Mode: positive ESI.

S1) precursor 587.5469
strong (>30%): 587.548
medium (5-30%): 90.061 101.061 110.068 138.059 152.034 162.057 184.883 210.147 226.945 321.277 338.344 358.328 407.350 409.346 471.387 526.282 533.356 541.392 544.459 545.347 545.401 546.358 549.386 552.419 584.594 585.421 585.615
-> Best ion formula, uncertain: C36H72N2NaO2+. Another ion of the same compound would help confirm this. tR 10.4 min.

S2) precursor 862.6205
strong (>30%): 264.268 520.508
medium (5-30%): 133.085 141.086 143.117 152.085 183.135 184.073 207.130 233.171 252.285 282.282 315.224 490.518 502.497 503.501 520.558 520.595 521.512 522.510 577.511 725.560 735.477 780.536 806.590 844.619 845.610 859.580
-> Likely the lipid Hex2Cer 34:1;O2 (C46H87NO13, [M+H]+). tR 10.4 min.
Annotated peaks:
  264.268: C18H34N+
  502.497: C34H64NO+
  520.508: C34H66NO2+
  806.590: C43H84NO12+ loss of C3H4O
  844.619: C46H86NO12+ loss of H2O

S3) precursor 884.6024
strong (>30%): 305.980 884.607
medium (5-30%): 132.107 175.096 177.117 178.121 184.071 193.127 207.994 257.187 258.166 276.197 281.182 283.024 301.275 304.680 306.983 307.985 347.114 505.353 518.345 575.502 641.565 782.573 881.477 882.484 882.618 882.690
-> Likely the lipid Hex2Cer 34:1;O2 (C46H87NO13, [M+Na]+). Another ion of the same compound would help confirm this. tR 10.4 min.
Annotated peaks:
  175.096: C8H15O4+
  207.994: CH6NO11+
  257.187: C16H26NaO+
  258.166: C11H25NNaO4+
  276.197: C17H26NO2+
  505.353: C28H50NaO6+
  518.345: C28H49NNaO6+
  884.607: precursor

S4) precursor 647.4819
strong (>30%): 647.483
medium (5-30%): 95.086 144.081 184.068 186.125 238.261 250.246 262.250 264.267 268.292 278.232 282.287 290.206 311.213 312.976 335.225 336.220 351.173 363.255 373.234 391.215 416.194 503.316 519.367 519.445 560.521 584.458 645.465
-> Fragments with one fitting formula: 144.081 C10H10N+, 95.086 C7H11+. tR 10.4 min.

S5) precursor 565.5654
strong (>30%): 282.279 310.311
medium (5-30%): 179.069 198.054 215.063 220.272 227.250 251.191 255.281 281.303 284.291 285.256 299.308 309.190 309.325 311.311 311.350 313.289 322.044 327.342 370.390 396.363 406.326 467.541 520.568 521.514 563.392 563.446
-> [M+H]+ of C36H72N2O2; a weak lead is N-[2-(hexadecanoylamino)ethyl]octadecanamide, CCCCCCCCCCCCCCCCCC(=O)NCCNC(=O)CCCCCCCCCCCCCCC or something close to it. This scan alone may not settle the call. tR 10.5 min.
Annotated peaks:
  255.281: C16H35N2+
  282.279: C18H36NO+
  285.256: C21H33+
  309.325: C20H41N2+
  310.311: C20H40NO+
Ranked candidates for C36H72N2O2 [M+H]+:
  N-[2-(hexadecanoylamino)ethyl]octadecanamide, CCCCCCCCCCCCCCCCCC(=O)NCCNC(=O)CCCCCCCCCCCCCCC: 0.69
  none of these: 0.31

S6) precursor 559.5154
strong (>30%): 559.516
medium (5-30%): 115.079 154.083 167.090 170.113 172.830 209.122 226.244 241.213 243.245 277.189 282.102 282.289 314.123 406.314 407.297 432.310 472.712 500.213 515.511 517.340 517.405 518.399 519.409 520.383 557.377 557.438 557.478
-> Best ion formula, uncertain: C34H68N2NaO2+. Another ion of the same compound would help confirm this. tR 10.5 min.

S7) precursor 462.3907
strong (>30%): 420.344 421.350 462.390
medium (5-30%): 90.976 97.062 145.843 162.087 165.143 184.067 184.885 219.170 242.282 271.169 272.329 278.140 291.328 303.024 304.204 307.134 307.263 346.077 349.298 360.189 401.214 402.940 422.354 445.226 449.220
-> Composition C27H53NNaO3+; not identified further. Another ion of the same compound would help confirm this. tR 10.5 min.

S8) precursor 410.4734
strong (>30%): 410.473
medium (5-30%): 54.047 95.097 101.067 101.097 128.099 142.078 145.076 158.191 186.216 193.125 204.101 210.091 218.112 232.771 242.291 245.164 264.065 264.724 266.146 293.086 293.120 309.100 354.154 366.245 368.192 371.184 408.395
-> Best ion formula, uncertain: C28H60N+. This scan alone may not settle the call. tR 10.6 min.

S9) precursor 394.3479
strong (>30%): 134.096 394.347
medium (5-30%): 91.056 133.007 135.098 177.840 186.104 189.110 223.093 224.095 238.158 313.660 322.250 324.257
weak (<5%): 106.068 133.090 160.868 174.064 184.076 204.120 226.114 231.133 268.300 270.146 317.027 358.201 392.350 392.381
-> Composition C28H44N+; not identified further. This scan alone may not settle the call. tR 10.6 min.

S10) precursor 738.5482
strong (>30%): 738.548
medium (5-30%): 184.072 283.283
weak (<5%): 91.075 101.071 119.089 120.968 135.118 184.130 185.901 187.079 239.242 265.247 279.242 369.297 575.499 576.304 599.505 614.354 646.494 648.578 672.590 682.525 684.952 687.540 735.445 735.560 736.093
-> Fragments with one fitting formula: 135.118 C10H15+, 101.071 C4H9N2O+, 91.075 C4H11O2+. tR 10.7 min.

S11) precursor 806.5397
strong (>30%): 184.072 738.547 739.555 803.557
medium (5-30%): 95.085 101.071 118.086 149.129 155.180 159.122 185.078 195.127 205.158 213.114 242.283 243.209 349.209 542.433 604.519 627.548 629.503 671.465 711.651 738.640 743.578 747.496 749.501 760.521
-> Best ion formula, uncertain: C45H77NO9P+. The call may need more than this one scan. tR 10.7 min.

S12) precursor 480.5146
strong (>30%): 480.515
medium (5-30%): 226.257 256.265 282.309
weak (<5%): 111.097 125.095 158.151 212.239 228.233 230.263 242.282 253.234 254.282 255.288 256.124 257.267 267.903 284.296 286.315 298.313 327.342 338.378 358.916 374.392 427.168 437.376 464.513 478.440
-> Best ion formula, uncertain: C32H66NO+. This scan alone may not settle the call. tR 10.7 min.

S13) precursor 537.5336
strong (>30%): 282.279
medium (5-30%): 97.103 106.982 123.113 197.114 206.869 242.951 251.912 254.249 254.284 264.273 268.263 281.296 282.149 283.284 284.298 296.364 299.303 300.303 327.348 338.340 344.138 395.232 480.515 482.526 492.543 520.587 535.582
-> Best ion formula, uncertain: C34H69N2O2+. tR 10.8 min.
Annotated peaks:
  254.249: C16H32NO+
  254.284: C17H36N+
  268.263: C17H34NO+
  281.296: C18H37N2+
  282.279: C18H36NO+
  299.303: C18H39N2O+
  338.340: C22H44NO+
  480.515: C32H66NO+ loss of C2H3NO
  482.526: C32H68NO+ loss of C2HNO
Ranked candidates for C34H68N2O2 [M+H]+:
  N-[2-(hexadecanoylamino)ethyl]hexadecanamide, CCCCCCCCCCCCCCCC(=O)NCCNC(=O)CCCCCCCCCCCCCCC: 0.20
  2-hexyl-N-[2-(2-hexyldecanoylamino)ethyl]decanamide, CCCCCCCCC(CCCCCC)C(=O)NCCNC(=O)C(CCCCCC)CCCCCCCC: 0.03
  none of these: 0.77

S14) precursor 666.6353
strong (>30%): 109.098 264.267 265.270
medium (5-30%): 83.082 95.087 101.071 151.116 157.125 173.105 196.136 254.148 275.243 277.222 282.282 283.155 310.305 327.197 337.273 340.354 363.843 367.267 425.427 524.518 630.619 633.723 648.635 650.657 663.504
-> Best ion formula, uncertain: C42H84NO4+. tR 10.8 min.

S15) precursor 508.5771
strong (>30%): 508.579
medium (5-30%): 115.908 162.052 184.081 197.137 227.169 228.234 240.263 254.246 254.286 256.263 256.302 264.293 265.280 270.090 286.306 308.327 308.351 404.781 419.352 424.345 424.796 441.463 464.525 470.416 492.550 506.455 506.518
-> Best ion formula, uncertain: C35H74N+. This scan alone may not settle the call. tR 10.9 min.

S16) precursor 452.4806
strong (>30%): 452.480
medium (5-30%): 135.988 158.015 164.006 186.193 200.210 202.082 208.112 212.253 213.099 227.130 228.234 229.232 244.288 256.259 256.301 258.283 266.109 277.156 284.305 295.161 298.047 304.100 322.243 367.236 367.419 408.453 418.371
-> Best ion formula, uncertain: C30H62NO+. This scan alone may not settle the call. tR 10.9 min.

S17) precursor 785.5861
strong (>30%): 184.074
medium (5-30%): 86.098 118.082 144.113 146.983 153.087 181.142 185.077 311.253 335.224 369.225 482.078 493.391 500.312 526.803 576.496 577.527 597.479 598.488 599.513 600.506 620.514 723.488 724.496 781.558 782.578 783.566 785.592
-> Best ion formula, uncertain: C43H82N2O8P+. This scan alone may not settle the call. tR 11.0 min.
Annotated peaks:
  146.983: C4H4O4P+
  153.087: C4H13N2O4+
  500.312: C26H47NO6P+
  576.496: C36H66NO4+
  600.506: C35H71NO4P+
  620.514: C38H71NO3P+

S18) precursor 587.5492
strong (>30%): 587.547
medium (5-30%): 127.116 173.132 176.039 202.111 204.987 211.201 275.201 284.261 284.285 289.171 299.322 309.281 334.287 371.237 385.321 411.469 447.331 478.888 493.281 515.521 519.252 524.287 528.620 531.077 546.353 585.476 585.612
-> Best ion formula, uncertain: C36H72N2NaO2+. Another ion of the same compound would help confirm this. tR 11.0 min.

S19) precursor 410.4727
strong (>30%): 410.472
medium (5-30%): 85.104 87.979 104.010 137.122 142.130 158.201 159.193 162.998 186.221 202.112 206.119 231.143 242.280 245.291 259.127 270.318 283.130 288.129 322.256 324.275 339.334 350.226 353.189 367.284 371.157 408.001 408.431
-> Best ion formula, uncertain: C28H60N+. This scan alone may not settle the call. tR 11.1 min.

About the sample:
Source given for the study: Homo sapiens
Instrument: maXis
Preparation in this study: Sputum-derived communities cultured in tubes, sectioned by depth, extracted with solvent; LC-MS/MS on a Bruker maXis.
Material: sputum culture section
Treatment: tobramycin
Dataset: 3D WinCF Tubes
Repository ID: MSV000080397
